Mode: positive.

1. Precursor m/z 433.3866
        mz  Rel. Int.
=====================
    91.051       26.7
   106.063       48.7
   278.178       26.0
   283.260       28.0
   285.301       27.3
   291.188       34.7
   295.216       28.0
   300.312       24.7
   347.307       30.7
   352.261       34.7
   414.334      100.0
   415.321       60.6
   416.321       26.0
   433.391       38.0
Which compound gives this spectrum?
Unassigned. Elutes at 34.5 min.

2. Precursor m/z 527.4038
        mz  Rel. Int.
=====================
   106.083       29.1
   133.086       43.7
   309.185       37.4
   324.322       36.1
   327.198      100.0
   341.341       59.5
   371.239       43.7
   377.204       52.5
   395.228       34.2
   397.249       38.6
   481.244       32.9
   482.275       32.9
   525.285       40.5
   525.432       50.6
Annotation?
Precursor loses C8H13NO5 to 324.322. Elutes at 35.0 min.

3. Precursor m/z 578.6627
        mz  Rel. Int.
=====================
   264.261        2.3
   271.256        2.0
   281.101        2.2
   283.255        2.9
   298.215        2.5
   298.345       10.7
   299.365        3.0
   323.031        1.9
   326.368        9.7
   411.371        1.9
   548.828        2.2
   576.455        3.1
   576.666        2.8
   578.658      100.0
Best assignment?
No confident match or formula. Elutes at 35.0 min.

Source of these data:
Source: Bacillus tequilensis
Mass spectrometer: micrOTOF-Q II
Preparation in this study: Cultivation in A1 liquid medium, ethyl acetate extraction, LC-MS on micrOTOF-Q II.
Study design: Marine bacteria isolated from Brazilian waters were grown in A1 liquid medium and extracted with ethyl acetate. The design compares different isolates against a medium-only control.
Material: bacterial culture extract
Medium: A1 liquid medium
Method: micrOTOF-Q II
Extract: ethyl acetate
Strain: BRB-191
Dataset: Marine Bacteria from Sao / Brazil
Keywords: Marine, Bacteria
